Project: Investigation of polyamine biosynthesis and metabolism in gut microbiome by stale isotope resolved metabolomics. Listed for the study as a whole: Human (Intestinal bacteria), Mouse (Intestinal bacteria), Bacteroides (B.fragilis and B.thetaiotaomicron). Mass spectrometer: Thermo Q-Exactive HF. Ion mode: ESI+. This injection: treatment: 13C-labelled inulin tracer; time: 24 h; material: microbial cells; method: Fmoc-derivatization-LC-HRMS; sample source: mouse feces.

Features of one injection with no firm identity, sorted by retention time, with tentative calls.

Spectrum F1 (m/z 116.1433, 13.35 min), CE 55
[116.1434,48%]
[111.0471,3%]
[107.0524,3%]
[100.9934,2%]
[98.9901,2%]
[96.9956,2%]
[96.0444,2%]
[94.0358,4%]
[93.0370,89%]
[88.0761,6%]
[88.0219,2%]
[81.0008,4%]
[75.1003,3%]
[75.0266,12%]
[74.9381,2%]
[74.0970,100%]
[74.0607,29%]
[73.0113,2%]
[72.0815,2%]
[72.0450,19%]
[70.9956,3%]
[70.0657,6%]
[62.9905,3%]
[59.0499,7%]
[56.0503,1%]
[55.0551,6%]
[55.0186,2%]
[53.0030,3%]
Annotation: Ion C7H18N+, likely [M+H]+ of C7H17N; structure open.

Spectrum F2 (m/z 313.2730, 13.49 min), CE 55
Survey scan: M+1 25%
[109.1014,6%] = C8H13+
[103.0760,1%]
[97.1014,3%]
[95.0859,20%] = C7H11+
[93.0702,1%]
[89.0601,3%]
[85.1017,15%] = C6H13+
[83.0861,8%] = C6H11+
[81.0704,20%] = C6H9+
[79.0551,1%]
[75.0447,1%]
[74.0972,1%]
[73.0654,1%]
[71.0862,39%] = C5H11+
[69.0706,12%] = C5H9+
[67.0549,17%] = C5H7+
[58.0740,1%]
[57.0707,100%] = C4H9+
[57.0343,36%] = C3H5O+
[55.0551,16%] = C4H7+
[53.0030,9%] = C3HO+
Annotation: Likely the lipid MG 16:0 (C19H38O4, [M+H-H2O]+).

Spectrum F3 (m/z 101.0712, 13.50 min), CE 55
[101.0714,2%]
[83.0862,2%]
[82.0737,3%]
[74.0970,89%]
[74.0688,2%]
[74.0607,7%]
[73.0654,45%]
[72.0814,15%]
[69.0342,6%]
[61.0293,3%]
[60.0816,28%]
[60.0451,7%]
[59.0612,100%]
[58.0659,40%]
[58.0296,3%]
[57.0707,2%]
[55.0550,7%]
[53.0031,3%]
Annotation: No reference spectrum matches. Formula: undetermined. Losses from the precursor: C2H2O to 59.0612, HNCO to 58.0659. The spectrum may be mixed.

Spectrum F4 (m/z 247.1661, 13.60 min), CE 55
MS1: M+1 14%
[227.0224,1%]
[165.1134,3%]
[148.0866,8%] = C8H10N3+ loss of C4H9N3
[125.0908,4%]
[124.0869,100%] = C6H10N3+
[107.0605,5%] = C6H7N2+
[83.0610,7%] = C4H7N2+
[66.0345,4%]
Annotation: Ion formula probably C12H19N6+.

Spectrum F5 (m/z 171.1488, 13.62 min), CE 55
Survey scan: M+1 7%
[171.1490,8%] = C9H19N2O+ (precursor)
[93.0575,1%]
[89.0713,41%] = C3H9N2O+ loss of C6H10
[84.0894,1%]
[83.0860,26%] = C6H11+ loss of C3H8N2O
[73.0484,2%]
[72.0450,100%] = C3H6NO+ loss of C6H13N
[71.0501,1%]
[69.0705,1%]
[57.0708,1%]
[55.0551,31%] = C4H7+
Annotation: Ion C9H19N2O+, likely [M+H]+ of C9H18N2O; structure open.
Chance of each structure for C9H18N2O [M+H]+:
3-Cyclohexyl-1,1-dimethylurea, CN(C)C(=O)NC1CCCCC1 (0.28)
something else (0.72)

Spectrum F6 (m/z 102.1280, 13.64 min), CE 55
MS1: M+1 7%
[102.1280,100%] = C6H16N+ (precursor)
[74.0971,22%] = C4H12N+ loss of C2H4
[74.0606,2%]
[73.0654,1%]
[72.0815,4%] = C4H10N+ loss of C2H6
[61.0292,1%]
[60.0816,7%] = C3H10N+ loss of C3H6
[60.0452,1%]
[59.0612,6%]
[58.0659,10%] = C3H8N+ loss of C3H8
Annotation: Ion C6H16N+, likely [M+H]+ of C6H15N; structure open. Likely class: Organonitrogen compounds.
Chance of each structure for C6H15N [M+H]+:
Triethylamine, CCN(CC)CC (0.43)
something else (0.57)

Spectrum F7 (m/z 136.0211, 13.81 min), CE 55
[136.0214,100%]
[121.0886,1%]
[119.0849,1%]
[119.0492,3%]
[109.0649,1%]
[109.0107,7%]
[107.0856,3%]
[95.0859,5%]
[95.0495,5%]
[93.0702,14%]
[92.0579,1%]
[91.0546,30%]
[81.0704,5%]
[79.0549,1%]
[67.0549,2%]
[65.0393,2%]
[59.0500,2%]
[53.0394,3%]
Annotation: Ion formula probably C7H6NS+.

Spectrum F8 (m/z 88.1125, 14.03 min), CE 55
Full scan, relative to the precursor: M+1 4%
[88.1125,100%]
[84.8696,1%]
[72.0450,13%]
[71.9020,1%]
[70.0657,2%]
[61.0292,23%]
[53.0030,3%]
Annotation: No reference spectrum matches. Formula: undetermined.
